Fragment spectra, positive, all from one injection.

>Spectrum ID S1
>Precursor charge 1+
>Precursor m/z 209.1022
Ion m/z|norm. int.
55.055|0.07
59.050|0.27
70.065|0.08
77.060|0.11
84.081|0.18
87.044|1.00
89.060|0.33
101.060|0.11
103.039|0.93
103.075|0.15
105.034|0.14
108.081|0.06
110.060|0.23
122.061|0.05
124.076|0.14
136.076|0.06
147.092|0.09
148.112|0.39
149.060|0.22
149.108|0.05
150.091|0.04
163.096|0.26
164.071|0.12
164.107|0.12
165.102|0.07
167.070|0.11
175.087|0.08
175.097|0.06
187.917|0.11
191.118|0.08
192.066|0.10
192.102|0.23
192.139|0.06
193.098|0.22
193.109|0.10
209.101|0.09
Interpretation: Neutral losses: CH2O2 to 163.096, C5H8O4 to 77.060. Fragments with one fitting formula: 165.102 C9H13N2O+, 163.096 C7H15O4+, 136.076 C8H10NO+, 124.076 C7H10NO+, 110.060 C6H8NO+, 108.081 C7H10N+, 103.075 C5H11O2+, 103.039 C4H7O3+, 101.060 C5H9O2+, 89.060 C4H9O2+, 87.044 C4H7O2+, 84.081 C5H10N+, 77.060 C3H9O2+, 70.065 C4H8N+, 59.050 C3H7O+, 55.055 C4H7+. Possible markers: 89.060 (polyethylene glycol unit), 84.081 (lysine or pipecolate immonium). RT = 36 s

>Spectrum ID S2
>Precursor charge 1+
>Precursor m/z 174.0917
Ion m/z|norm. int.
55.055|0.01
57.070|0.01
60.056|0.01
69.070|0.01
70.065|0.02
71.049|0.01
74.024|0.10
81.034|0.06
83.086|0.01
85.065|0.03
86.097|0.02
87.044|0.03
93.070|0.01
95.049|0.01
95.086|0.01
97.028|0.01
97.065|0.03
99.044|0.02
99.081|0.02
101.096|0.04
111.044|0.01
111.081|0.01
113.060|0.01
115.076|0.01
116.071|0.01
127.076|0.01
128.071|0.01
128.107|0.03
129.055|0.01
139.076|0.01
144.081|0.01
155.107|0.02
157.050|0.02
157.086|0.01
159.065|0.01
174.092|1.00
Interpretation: Ion formula probably C11H12NO+. This scan alone may not settle the call. RT = 36 s

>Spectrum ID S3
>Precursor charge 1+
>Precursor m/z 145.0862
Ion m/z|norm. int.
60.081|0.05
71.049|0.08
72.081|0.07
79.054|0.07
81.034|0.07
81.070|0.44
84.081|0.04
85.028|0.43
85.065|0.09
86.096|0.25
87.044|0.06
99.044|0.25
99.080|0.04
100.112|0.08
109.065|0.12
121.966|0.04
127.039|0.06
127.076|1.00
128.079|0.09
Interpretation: Neutral losses: H2O to 127.076, 2 H2O to 109.065, C2H6O to 99.044, CH2O2 + H2O to 81.070. Fragments with one fitting formula: 127.076 C7H11O2+, 99.044 C5H7O2+, 87.044 C4H7O2+, 85.065 C5H9O+, 85.028 C4H5O2+, 81.070 C6H9+, 79.054 C6H7+, 72.081 C4H10N+, 71.049 C4H7O+. Possible markers: 85.028 (the acylcarnitine marker). RT = 37 s

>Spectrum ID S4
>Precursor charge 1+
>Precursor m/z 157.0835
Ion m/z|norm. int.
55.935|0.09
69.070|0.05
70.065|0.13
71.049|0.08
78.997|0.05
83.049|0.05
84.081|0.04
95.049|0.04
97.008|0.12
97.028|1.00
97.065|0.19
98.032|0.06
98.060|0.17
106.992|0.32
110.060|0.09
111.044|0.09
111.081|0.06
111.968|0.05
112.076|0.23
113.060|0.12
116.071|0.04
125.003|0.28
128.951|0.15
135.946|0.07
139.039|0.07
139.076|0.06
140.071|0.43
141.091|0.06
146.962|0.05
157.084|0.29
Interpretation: Fragments with one fitting formula: 113.060 C6H9O2+, 112.076 C6H10NO+, 111.044 C6H7O2+, 110.060 C6H8NO+, 98.060 C5H8NO+, 97.028 C5H5O2+. RT = 37 s

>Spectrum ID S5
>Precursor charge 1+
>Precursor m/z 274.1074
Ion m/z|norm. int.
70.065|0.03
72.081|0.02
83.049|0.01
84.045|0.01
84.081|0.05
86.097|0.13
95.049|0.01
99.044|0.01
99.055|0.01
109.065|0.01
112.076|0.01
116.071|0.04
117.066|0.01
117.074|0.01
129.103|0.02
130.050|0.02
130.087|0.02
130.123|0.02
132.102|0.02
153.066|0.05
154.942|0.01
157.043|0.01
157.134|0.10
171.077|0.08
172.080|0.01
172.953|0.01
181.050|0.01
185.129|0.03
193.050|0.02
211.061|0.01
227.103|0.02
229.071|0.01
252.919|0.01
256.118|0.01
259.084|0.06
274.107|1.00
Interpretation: Ion formula probably C15H16NO4+. RT = 38 s

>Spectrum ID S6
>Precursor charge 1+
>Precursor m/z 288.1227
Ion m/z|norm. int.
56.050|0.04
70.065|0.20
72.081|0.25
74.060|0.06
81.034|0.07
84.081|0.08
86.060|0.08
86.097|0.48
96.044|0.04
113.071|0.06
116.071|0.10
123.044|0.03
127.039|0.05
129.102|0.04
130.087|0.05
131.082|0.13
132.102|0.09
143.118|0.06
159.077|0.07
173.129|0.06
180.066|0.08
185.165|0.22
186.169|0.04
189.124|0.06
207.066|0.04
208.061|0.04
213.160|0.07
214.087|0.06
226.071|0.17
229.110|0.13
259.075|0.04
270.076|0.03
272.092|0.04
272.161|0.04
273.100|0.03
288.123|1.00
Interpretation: Ion formula probably C16H18NO4+. This scan alone may not settle the call. RT = 38 s.
Assigned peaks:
288.123: C16H18NO4+ precursor
272.092: C15H14NO4+ (loss of CH4)
229.110: C14H15NO2+•
214.087: C13H12NO2+ (loss of C3H6O2)
208.061: C10H10NO4+ (loss of C6H8)
207.066: C11H11O4+ (loss of C5H7N)
180.066: C9H10NO3+ (loss of C7H8O)
130.087: C6H12NO2+ (loss of C10H6O2)
127.039: C6H7O3+ (loss of C10H11NO)
123.044: C7H7O2+ (loss of C9H11NO2)
116.071: C5H10NO2+ (loss of C11H8O2)
96.044: C5H6NO+ (loss of C11H12O3)
86.097: C5H12N+
86.060: C4H8NO+
84.081: C5H10N+
81.034: C5H5O+
74.060: C3H8NO+
72.081: C4H10N+
70.065: C4H8N+
56.050: C3H6N+

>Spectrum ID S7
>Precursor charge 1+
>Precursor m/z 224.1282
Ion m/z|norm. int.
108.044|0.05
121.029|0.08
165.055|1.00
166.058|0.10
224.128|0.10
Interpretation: Ion C12H18NO3+, likely [M]+ of C12H18NO3; structure open. Class: Benzene and substituted derivatives. RT = 39 s.
Assigned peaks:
224.128: C12H18NO3+ precursor
165.055: C9H9O3+ (loss of C3H9N)
121.029: C7H5O2+ (loss of C5H13NO)
108.044: C6H6NO+ (loss of C6H12O2)
Chance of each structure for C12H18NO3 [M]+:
4-Hydroxybenzoylcholine, C[N+](C)(C)CCOC(=O)c1ccc(O)cc1, p=0.32
not listed, p=0.68

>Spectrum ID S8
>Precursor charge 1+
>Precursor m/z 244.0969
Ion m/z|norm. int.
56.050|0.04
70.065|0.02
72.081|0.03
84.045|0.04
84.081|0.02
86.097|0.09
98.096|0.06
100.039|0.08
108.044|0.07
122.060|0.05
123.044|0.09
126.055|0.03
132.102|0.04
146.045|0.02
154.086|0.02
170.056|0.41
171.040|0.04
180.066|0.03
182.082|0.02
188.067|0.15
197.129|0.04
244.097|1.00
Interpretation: The ion is C14H14NO3+. This scan alone may not settle the call. RT = 39 s

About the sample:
Species: Homo sapiens
Mass spectrometer: Q Exactive
Study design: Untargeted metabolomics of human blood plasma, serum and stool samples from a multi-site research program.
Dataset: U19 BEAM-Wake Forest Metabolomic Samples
